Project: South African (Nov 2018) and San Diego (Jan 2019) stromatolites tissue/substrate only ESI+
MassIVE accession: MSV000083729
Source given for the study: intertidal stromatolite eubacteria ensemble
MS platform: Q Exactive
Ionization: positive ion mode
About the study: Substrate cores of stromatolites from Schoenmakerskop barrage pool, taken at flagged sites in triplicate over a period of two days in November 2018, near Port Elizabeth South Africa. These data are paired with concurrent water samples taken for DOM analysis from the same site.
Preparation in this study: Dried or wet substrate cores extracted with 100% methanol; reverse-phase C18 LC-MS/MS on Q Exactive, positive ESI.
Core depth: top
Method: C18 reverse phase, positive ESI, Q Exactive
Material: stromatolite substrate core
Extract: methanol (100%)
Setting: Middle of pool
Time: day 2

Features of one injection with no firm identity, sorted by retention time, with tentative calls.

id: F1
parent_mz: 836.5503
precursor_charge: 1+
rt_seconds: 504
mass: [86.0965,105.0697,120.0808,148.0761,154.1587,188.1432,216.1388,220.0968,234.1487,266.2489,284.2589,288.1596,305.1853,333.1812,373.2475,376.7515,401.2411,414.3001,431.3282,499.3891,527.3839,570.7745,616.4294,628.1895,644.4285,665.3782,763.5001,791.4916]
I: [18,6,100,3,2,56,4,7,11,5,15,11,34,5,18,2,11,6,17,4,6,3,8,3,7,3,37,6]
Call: Fragments with one fitting formula: 120.0808 C8H10N+, 105.0697 C8H9+, 86.0965 C5H12N+. Often a marker: 120.0808 (phenylalanine immonium), 86.0965 (leucine or isoleucine immonium); isomers are possible.

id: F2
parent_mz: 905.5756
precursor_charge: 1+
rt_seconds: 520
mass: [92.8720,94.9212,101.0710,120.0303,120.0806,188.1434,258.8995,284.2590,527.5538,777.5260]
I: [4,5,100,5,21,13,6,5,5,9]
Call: Fragments with one fitting formula: 120.0806 C8H10N+, 101.0710 C4H9N2O+. Often a marker: 120.0806 (phenylalanine immonium); isomers are possible.

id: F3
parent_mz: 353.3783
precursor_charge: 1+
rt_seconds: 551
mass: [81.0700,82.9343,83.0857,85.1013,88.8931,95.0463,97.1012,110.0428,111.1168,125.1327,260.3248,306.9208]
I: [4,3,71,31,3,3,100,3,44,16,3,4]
annotation: ["C6H9+",null,"C6H11+","C6H13+",null,null,"C7H13+",null,"C8H15+","C9H17+",null,null]
Call: Ion C24H49O+, likely [M+H]+ of C24H48O; structure open. Class: Fatty Acyls. Estimated probability 0.85.

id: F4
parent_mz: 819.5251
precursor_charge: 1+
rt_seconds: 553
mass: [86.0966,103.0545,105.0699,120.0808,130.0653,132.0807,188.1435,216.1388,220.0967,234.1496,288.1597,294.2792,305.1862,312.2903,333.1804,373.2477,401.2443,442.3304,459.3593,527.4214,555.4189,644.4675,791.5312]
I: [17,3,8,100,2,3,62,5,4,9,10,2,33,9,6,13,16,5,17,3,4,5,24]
annotation: ["C5H12N+",null,"C8H9+","C8H10N+",null,null,"C13H18N+","C14H18NO+","C12H14NO3+","C14H20NO2+","C17H22NO3+",null,"C17H25N2O3+","C19H38NO2+","C18H25N2O4+","C22H33N2O3+","C23H33N2O4+",null,"C28H47N2O3+",null,null,"C42H62NO4+","C46H71N4O7+"]
Call: Ion C47H71N4O8+, likely [M+H]+ of C47H70N4O8; structure open. Estimated probability 0.75.

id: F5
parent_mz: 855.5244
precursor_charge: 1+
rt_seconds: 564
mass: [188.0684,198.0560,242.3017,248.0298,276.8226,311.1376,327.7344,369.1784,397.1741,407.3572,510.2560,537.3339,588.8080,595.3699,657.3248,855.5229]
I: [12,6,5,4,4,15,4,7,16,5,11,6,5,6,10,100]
annotation: ["C9H11NNaO2+",null,null,"C10H6N3O5+",null,"C16H20N2NaO3+",null,null,"C20H26N2NaO5+",null,"C26H37N3NaO6+",null,null,null,"C35H46N4NaO7+","precursor"]
Call: Ion C48H72N4NaO8+, likely [M+Na]+ of C48H72N4O8; structure open. Class: Peptidomimetics. Another ion of the same compound would help confirm this. Estimated probability 0.90.

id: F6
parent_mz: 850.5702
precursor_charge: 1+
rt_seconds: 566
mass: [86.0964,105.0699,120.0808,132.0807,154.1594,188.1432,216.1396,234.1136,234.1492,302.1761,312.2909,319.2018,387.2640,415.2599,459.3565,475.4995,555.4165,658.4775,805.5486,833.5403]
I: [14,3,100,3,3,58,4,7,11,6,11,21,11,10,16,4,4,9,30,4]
annotation: ["C5H12N+",null,"C8H10N+",null,null,"C13H18N+",null,null,"C14H20NO2+","C18H24NO3+","C19H38NO2+","C18H27N2O3+","C23H35N2O3+","C24H35N2O4+",null,null,null,null,"C47H73N4O7+",null]
Call: Ion formula probably C48H76N5O8+. Another ion of the same compound would help confirm this. Estimated probability 0.79.

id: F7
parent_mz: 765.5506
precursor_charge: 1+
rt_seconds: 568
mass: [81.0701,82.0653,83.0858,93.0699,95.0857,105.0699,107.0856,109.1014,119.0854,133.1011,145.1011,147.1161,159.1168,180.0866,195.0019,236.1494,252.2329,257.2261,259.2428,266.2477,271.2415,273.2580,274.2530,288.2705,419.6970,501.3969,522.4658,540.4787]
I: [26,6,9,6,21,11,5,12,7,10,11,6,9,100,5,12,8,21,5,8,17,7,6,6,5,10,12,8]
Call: Fragments with one fitting formula: 159.1168 C12H15+, 145.1011 C11H13+, 133.1011 C10H13+, 119.0854 C9H11+, 109.1014 C8H13+, 105.0699 C8H9+, 95.0857 C7H11+, 93.0699 C7H9+, 83.0858 C6H11+, 82.0653 C5H8N+, 81.0701 C6H9+.

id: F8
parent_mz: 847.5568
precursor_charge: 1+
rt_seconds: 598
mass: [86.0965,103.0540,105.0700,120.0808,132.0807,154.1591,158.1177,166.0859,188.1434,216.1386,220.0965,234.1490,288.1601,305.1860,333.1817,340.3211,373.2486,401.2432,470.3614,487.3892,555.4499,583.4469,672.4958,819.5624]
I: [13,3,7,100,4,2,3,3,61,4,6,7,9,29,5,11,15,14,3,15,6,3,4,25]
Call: Precursor loses CO to 819.5624. Fragments with one fitting formula: 120.0808 C8H10N+, 105.0700 C8H9+, 86.0965 C5H12N+. Often a marker: 120.0808 (phenylalanine immonium); isomers are possible.

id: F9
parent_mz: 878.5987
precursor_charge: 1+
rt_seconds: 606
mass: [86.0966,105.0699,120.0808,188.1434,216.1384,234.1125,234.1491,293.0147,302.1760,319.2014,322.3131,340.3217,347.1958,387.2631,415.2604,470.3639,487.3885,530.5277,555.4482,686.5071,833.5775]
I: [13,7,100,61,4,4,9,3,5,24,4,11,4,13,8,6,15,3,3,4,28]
annotation: ["C5H12N+","C8H9+","C8H10N+","C13H18N+","C14H18NO+","C13H16NO3+","C14H20NO2+",null,"C18H24NO3+","C18H27N2O3+",null,"C21H42NO2+",null,null,"C24H35N2O4+","C30H48NO3+","C30H51N2O3+",null,null,null,"C49H77N4O7+"]
Call: Ion formula probably C50H80N5O8+. Another ion of the same compound would help confirm this. Estimated probability 0.66.

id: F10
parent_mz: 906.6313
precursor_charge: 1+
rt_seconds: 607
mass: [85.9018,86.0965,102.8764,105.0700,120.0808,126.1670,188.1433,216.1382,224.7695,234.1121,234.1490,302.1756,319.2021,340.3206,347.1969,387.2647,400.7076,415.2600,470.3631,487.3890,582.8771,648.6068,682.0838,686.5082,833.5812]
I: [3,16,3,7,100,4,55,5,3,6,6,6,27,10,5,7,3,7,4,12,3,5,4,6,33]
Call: Fragments with one fitting formula: 120.0808 C8H10N+, 105.0700 C8H9+, 86.0965 C5H12N+. Often a marker: 120.0808 (phenylalanine immonium), 86.0965 (leucine or isoleucine immonium); isomers are possible.

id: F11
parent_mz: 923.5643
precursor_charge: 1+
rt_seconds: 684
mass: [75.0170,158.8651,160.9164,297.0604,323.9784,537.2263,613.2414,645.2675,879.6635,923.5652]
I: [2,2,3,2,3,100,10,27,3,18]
annotation: [null,null,null,null,null,null,"C35H34N4NaO5+","C36H38N4NaO6+",null,"precursor"]
Call: Ion C56H76N4NaO6+, likely [M+Na]+ of C56H76N4O6; structure open. Class: Tetrapyrroles and derivatives. Another ion of the same compound would help confirm this. Estimated probability 0.81.

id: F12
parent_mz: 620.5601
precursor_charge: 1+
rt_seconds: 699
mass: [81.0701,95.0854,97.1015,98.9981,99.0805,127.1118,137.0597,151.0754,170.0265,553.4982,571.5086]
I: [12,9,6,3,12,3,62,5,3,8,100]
annotation: ["C6H9+","C7H11+","C7H13+",null,"C6H11O+",null,"C8H9O2+","C9H11O2+",null,"C38H65O2+","C38H67O3+"]
Call: Ion formula probably C39H74NO4+. Another ion of the same compound would help confirm this. Estimated probability 0.62.
